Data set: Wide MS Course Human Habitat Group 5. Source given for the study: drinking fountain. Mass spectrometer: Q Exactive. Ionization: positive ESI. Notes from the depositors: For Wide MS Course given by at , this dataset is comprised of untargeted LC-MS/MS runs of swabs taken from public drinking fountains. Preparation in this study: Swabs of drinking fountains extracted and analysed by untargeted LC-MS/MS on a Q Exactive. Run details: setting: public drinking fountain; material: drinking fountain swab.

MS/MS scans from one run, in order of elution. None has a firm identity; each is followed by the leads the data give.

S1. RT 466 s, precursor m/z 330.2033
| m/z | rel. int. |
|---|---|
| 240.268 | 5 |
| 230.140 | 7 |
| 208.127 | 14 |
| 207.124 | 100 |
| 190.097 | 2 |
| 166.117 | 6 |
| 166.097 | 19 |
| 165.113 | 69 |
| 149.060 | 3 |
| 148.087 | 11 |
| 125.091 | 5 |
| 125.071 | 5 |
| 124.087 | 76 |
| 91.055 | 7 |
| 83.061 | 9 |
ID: Low-mass fragments fit 91.055 C7H7+, 83.061 C4H7N2+.

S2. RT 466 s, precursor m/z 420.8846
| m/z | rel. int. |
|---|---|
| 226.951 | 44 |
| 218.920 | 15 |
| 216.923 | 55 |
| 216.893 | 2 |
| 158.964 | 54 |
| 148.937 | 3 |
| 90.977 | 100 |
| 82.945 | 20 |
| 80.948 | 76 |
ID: Reads as inorganic or metal-containing ion. Estimated probability 0.80.

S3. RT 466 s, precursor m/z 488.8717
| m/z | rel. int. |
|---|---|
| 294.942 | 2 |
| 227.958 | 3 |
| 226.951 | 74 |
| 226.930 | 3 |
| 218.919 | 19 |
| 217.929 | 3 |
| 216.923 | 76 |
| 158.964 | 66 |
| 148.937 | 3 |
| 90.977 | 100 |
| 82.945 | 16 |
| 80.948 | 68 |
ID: Reads as inorganic or metal-containing ion. Estimated probability 0.80.

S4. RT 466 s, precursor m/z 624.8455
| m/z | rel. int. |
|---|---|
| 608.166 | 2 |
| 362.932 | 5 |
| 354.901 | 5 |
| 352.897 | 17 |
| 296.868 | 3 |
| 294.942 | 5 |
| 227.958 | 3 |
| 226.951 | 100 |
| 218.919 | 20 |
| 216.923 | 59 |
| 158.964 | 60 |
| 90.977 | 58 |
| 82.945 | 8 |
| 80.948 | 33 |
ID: Reads as inorganic or metal-containing ion. Estimated probability 0.80.

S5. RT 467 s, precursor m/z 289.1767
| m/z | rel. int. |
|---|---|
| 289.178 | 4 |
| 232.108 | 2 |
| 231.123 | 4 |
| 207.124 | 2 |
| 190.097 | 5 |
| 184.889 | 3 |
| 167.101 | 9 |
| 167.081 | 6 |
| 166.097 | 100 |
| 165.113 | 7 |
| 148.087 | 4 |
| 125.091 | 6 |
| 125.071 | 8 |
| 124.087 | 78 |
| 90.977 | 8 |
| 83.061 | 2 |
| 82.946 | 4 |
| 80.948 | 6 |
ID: Not annotated.

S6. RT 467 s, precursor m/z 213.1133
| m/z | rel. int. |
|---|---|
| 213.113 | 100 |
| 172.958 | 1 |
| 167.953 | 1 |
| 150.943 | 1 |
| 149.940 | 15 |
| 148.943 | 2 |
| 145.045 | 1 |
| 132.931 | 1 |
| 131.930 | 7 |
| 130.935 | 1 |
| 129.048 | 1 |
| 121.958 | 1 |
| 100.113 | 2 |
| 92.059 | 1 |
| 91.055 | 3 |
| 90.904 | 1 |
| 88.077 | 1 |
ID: Reads as inorganic or metal-containing ion. Estimated probability 0.80.

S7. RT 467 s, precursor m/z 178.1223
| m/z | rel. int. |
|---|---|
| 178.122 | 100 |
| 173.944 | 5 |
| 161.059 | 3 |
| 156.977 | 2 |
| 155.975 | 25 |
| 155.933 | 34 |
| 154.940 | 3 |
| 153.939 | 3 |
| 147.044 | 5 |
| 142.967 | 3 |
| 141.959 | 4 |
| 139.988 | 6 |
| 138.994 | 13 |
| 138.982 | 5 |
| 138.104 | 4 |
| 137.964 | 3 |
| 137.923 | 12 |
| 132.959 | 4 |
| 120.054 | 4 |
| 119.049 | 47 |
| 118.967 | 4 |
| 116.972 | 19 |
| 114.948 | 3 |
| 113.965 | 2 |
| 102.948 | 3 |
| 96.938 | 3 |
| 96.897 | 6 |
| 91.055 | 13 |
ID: Best ion formula, uncertain: C11H16NO+.

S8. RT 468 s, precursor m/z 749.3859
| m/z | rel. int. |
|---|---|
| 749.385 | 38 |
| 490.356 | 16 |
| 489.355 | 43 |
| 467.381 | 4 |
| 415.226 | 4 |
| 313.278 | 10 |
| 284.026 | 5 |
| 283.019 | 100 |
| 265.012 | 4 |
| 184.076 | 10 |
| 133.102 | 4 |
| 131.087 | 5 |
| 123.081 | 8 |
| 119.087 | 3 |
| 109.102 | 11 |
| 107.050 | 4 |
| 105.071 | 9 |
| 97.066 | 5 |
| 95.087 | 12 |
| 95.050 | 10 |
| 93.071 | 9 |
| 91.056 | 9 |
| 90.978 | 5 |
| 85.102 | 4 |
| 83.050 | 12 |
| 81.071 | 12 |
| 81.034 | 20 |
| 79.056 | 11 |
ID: A weak lead: PI O-25:2;O2, C34H63O14P, [M+Na]+. Estimated probability 0.58.
Annotated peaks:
- 749.385 C34H63NaO14P+ (precursor)
- 415.226 C21H36O6P+
- 283.019 C6H13NaO9P+
- 131.087 C10H11+
- 81.034 C5H5O+

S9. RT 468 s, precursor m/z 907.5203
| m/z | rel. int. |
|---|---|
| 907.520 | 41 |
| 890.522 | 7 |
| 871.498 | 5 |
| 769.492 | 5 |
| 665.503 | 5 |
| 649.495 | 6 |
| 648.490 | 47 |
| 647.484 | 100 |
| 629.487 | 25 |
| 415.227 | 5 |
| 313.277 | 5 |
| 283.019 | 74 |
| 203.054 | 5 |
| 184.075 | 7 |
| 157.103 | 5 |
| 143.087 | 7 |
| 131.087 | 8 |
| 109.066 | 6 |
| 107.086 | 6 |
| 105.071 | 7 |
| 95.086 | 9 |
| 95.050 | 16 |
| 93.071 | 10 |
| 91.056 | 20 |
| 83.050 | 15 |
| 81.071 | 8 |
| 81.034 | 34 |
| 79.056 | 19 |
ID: Low-mass fragments fit 109.066 C7H9O+, 107.086 C8H11+, 95.086 C7H11+, 81.034 C5H5O+.

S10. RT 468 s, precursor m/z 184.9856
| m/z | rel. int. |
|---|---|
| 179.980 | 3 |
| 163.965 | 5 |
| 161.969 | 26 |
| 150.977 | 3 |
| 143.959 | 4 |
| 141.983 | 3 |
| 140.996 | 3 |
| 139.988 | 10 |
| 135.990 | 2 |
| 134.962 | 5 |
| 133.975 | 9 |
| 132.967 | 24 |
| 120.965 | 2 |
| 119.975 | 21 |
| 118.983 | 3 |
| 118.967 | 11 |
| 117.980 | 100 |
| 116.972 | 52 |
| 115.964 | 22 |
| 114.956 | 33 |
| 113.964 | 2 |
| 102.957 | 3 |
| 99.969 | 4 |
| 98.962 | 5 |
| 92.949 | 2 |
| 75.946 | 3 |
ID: Reads as inorganic or metal-containing ion. Estimated probability 0.80.

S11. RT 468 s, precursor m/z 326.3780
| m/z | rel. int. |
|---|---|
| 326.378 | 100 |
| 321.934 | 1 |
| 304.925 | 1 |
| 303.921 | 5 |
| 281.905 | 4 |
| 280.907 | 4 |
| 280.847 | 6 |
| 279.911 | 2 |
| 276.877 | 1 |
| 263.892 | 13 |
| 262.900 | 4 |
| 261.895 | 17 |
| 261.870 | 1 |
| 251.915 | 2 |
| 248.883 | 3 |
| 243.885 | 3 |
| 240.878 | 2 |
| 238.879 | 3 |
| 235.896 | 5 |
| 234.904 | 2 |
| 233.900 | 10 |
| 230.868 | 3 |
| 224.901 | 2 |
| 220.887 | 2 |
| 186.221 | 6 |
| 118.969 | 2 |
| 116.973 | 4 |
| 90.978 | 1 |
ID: Best ion formula, uncertain: C22H48N+. This scan alone may not settle the call.

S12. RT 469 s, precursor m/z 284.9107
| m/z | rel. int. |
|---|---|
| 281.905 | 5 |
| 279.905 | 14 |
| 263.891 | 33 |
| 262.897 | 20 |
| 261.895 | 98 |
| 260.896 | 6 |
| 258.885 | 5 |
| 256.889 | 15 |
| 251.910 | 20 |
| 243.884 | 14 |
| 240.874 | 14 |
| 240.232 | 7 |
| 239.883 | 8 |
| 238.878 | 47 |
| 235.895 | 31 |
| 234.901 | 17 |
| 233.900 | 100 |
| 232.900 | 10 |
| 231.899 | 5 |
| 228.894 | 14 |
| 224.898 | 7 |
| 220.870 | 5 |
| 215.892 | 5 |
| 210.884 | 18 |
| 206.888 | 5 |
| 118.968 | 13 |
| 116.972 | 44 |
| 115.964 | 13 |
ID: Reads as inorganic or metal-containing ion. Estimated probability 0.80.

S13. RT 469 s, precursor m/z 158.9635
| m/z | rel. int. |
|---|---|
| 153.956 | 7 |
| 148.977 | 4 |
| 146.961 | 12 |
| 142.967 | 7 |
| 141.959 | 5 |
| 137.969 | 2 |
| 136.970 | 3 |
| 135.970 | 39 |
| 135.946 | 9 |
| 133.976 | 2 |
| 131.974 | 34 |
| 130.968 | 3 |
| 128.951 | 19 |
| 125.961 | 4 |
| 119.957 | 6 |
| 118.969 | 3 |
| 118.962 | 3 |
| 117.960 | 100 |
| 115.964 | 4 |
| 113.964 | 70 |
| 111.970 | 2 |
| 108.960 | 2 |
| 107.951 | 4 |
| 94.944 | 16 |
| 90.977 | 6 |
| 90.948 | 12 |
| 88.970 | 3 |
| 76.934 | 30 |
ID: Reads as inorganic or metal-containing ion. Estimated probability 0.80.

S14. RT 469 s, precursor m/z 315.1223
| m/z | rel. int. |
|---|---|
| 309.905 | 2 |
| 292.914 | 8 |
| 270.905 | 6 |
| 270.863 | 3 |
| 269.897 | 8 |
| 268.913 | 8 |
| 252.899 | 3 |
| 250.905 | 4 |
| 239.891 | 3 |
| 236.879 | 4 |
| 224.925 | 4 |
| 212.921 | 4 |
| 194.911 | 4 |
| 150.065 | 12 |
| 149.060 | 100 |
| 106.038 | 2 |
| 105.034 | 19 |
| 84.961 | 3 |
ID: Likely Diethylene glycol dibenzoate, O=C(OCCOCCOC(=O)c1ccccc1)c1ccccc1 (C18H18O5, [M+H]+). Class: Benzene and substituted derivatives. Estimated probability 0.84.
Annotated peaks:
- 149.060 C9H9O2+ (loss of C9H10O3)
- 105.034 C7H5O+ benzoyl
Ranked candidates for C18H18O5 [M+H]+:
- 84% Diethylene glycol dibenzoate, O=C(OCCOCCOC(=O)c1ccccc1)c1ccccc1
- 16% not listed

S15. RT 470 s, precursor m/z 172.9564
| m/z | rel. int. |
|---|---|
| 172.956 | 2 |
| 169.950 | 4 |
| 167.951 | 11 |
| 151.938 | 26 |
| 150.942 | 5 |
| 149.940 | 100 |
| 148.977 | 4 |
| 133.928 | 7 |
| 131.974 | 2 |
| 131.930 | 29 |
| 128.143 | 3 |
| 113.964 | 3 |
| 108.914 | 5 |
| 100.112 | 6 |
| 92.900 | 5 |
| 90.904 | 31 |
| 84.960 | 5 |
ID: Reads as inorganic or metal-containing ion. Estimated probability 0.80.
